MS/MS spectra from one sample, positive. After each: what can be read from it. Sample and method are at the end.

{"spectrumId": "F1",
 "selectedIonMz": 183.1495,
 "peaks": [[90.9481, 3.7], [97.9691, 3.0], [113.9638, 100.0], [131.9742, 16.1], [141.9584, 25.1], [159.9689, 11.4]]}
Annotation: Reads as inorganic or metal-containing ion. Eluted at 29 s.

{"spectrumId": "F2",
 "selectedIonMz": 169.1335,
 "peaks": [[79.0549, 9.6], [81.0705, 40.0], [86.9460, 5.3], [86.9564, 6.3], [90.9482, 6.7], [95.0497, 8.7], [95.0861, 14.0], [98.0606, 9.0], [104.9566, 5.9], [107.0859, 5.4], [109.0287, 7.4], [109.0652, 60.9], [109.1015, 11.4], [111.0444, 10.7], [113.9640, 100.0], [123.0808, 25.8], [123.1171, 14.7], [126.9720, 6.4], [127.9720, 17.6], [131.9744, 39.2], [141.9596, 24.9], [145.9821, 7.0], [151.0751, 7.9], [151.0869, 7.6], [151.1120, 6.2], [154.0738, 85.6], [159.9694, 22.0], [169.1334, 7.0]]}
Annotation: Best ion formula, uncertain: C9H17N2O+. A better scan would help confirm this. Some main peaks are unassigned, so the spectrum may be mixed. Eluted at 29 s.

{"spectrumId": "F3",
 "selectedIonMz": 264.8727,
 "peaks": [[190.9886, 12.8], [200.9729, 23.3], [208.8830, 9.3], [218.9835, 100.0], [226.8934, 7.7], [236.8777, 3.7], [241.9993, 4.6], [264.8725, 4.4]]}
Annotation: Reads as inorganic or metal-containing ion. Eluted at 30 s.

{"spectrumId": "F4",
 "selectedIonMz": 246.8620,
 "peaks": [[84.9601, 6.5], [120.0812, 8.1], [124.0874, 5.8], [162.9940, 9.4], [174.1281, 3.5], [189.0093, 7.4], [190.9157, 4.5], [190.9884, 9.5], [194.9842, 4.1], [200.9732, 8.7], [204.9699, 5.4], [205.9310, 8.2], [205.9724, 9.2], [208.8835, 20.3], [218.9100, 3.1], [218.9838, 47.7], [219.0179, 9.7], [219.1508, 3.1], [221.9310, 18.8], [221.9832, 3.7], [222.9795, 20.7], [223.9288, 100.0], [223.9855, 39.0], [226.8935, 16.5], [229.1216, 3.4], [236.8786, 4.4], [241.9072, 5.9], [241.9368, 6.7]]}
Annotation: Reads as inorganic or metal-containing ion. Eluted at 31 s.

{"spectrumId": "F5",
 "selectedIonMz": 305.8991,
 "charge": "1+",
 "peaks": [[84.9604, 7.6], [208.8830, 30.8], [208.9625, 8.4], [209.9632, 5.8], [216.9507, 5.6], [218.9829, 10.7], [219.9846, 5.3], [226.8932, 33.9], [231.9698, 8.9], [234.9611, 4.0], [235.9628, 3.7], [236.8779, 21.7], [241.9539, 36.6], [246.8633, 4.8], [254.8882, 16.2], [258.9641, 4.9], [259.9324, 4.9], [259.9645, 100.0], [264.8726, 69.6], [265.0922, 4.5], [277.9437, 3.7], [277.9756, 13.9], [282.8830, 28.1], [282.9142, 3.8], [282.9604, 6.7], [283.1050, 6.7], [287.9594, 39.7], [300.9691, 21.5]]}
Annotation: Reads as inorganic or metal-containing ion. Eluted at 31 s.

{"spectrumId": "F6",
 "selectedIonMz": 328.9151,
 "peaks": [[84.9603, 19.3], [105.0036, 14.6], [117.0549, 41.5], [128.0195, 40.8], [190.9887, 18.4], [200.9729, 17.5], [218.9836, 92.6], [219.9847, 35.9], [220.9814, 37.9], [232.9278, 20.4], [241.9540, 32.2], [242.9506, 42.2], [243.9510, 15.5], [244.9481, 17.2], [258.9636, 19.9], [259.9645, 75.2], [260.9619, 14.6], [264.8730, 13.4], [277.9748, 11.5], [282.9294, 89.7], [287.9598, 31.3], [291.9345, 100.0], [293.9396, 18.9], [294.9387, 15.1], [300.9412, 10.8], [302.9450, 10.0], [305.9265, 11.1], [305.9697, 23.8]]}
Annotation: Reads as inorganic or metal-containing ion. Eluted at 32 s.

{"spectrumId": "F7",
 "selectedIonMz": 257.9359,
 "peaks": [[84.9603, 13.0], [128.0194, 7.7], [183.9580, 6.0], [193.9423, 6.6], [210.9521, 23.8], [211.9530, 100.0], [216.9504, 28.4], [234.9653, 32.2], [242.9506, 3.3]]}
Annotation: Reads as inorganic or metal-containing ion. Eluted at 33 s.

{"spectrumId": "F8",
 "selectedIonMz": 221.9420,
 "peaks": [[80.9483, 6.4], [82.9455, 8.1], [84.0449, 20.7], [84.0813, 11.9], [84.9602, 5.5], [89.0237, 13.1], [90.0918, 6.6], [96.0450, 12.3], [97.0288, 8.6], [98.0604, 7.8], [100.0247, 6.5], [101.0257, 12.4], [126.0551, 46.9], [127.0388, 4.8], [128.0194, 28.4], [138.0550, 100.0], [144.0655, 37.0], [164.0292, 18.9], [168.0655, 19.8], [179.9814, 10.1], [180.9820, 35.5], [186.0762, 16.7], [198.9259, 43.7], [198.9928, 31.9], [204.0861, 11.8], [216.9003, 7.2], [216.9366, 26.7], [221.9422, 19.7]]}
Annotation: Unassigned. Eluted at 36 s.

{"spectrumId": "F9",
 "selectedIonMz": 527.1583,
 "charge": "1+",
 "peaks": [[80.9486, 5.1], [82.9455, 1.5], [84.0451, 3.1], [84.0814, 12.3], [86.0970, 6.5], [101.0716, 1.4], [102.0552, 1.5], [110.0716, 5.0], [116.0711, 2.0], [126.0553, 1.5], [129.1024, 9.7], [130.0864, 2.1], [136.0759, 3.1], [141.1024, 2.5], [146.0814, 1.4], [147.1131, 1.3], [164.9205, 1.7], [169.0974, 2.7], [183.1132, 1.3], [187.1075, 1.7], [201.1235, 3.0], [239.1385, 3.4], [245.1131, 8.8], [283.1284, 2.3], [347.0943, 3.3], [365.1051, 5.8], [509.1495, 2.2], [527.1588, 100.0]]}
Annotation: Losses from the precursor: H2O to 509.1495. Small ions: 169.0974 C8H13N2O2+, 147.1131 C6H15N2O2+, 146.0814 C6H12NO3+, 141.1024 C7H13N2O+, 136.0759 C8H10NO+, 130.0864 C6H12NO2+, 129.1024 C6H13N2O+, 126.0553 C6H8NO2+, 116.0711 C5H10NO2+, 110.0716 C5H8N3+, 102.0552 C4H8NO2+, 101.0716 C4H9N2O+, 86.0970 C5H12N+, 84.0814 C5H10N+. Commonly read as 136.0759 (tyrosine immonium), 110.0716 (histidine immonium), 86.0970 (leucine or isoleucine immonium), though other structures fit. Eluted at 38 s.

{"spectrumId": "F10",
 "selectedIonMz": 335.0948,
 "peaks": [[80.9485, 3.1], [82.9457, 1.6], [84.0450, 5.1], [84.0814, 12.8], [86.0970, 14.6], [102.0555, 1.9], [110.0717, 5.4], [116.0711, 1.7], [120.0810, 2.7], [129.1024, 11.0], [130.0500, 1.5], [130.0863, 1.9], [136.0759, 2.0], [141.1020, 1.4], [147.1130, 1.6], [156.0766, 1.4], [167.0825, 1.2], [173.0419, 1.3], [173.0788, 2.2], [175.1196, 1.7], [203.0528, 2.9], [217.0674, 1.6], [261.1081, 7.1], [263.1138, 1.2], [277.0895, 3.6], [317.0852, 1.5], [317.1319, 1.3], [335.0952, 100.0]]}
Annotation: Losses from the precursor: H2O to 317.0852, C5H8O4 to 203.0528. Small ions: 156.0766 C6H10N3O2+, 141.1020 C7H13N2O+, 130.0863 C6H12NO2+, 130.0500 C5H8NO3+, 129.1024 C6H13N2O+, 120.0810 C8H10N+, 116.0711 C5H10NO2+, 110.0717 C5H8N3+, 102.0555 C4H8NO2+, 86.0970 C5H12N+, 84.0814 C5H10N+, 84.0450 C4H6NO+. Commonly read as 120.0810 (phenylalanine immonium), 110.0717 (histidine immonium), 86.0970 (leucine or isoleucine immonium), though other structures fit. Eluted at 39 s.

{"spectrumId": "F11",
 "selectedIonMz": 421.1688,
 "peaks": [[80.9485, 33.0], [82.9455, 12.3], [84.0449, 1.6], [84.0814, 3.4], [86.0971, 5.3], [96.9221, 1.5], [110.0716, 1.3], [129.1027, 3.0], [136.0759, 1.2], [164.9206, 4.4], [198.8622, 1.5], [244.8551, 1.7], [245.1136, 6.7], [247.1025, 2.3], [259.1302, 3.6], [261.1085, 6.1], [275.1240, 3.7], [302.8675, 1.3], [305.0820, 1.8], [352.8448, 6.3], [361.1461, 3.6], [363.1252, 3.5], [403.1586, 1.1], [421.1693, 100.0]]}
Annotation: Small ions: 129.1027 C6H13N2O+, 86.0971 C5H12N+, 84.0814 C5H10N+. Commonly read as 86.0971 (leucine or isoleucine immonium), though other structures fit. Eluted at 41 s.

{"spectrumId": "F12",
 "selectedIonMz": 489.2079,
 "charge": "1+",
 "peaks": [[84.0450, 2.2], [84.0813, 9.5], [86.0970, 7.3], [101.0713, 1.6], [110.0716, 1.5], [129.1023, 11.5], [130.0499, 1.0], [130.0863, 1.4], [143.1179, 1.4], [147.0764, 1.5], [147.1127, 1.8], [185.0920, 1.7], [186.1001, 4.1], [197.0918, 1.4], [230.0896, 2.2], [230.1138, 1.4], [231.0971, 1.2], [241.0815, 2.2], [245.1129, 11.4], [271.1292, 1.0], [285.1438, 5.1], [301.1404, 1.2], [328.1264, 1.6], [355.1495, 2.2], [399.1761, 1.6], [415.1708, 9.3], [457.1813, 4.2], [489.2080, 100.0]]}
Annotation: Formula candidates: C21H33N2O11+ (score 0.66, explains 91%). If C21H33N2O11+: main product ions: 457.1813 C20H29N2O10+, 415.1708 C18H27N2O9+, 399.1761 C18H27N2O8+, 355.1495 C16H23N2O7+, 301.1404 C13H21N2O6+, 271.1292 C12H19N2O5+, 245.1129 C10H17N2O5+, 241.0815 C10H13N2O5+, 231.0971 C9H15N2O5+, 197.0918 C9H13N2O3+, 185.0920 C8H13N2O3+, 147.1127 C6H15N2O2+, 147.0764 C5H11N2O3+, 143.1179 C7H15N2O+, 130.0863 C6H12NO2+, 130.0499 C5H8NO3+, 129.1023 C6H13N2O+, 101.0713 C4H9N2O+, 86.0970 C5H12N+, 84.0813 C5H10N+, 84.0450 C4H6NO+. Eluted at 53 s.

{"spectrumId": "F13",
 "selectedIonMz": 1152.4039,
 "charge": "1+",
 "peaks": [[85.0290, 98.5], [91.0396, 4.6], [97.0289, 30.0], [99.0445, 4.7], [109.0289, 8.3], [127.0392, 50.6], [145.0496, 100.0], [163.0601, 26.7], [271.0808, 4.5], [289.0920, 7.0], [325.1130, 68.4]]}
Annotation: Small ions: 163.0601 C6H11O5+, 145.0496 C6H9O4+, 127.0392 C6H7O3+, 109.0289 C6H5O2+, 97.0289 C5H5O2+, 85.0290 C4H5O2+. Commonly read as 163.0601 (hexose oxonium), though other structures fit. Eluted at 58 s.

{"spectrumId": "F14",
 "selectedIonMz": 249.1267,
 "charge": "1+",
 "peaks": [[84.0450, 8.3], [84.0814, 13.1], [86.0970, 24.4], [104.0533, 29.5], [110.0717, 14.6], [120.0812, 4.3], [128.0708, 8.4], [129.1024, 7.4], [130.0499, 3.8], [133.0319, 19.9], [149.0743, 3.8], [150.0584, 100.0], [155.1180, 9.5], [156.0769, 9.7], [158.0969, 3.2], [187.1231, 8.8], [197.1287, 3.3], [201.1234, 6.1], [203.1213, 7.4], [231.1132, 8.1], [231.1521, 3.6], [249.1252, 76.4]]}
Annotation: Formula candidates: C10H21N2O3S+ (score 0.89, explains 78%). The first would be C10H20N2O3S as [M+H]+. If C10H21N2O3S+: fragment formulas: 203.1213 C9H19N2OS+, 201.1234 C9H17N2O3+, 155.1180 C8H15N2O+, 150.0584 C5H12NO2S+, 133.0319 C5H9O2S+, 129.1024 C6H13N2O+, 128.0708 C6H10NO2+, 120.0812 C8H10N+, 104.0533 C4H10NS+, 86.0970 C5H12N+, 84.0814 C5H10N+, 84.0450 C4H6NO+. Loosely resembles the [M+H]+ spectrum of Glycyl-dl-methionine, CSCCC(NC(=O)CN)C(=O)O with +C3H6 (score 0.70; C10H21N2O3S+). Eluted at 81 s.

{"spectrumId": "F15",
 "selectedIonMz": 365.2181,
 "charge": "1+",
 "peaks": [[84.0450, 4.8, "C4H6NO+"], [84.0814, 87.3, "C5H10N+"], [86.0970, 7.8, "C5H12N+"], [101.1077, 6.1, "C5H13N2+"], [120.0811, 14.6, "C8H10N+"], [129.1024, 100.0, "C6H13N2O+"], [130.0501, 9.2, "C5H8NO3+"], [147.0764, 12.1, "C5H11N2O3+"], [155.1179, 5.6, "C8H15N2O+"], [166.0862, 5.3, "C9H12NO2+ (C9H17N3O2 lost)"], [182.1288, 3.6], [183.1130, 4.9, "C9H15N2O2+ (C9H14N2O2 lost)"], [191.1181, 4.3, "C11H15N2O+ (C7H14N2O3 lost)"], [200.1394, 14.4, "C9H18N3O2+ (C9H11NO2 lost)"], [218.1497, 4.3, "C9H20N3O3+ (C9H9NO lost)"], [365.2179, 32.9, "precursor"]]}
Annotation: [M+H]+ of C18H28N4O4; a weak lead is Lys-Ala-Phe, CC(NC(=O)C(N)CCCCN)C(=O)NC(Cc1ccccc1)C(=O)O or something close to it. Eluted at 91 s.
Candidates for C18H28N4O4 [M+H]+, with the chance of each: Lys-Ala-Phe, CC(NC(=O)C(N)CCCCN)C(=O)NC(Cc1ccccc1)C(=O)O, p=0.64; other, p=0.36

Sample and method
Source given for the study: environmental samples
Acquired on: Q Exactive
Extract: PPL solid-phase extraction
Material: seawater dissolved organic matter
Project: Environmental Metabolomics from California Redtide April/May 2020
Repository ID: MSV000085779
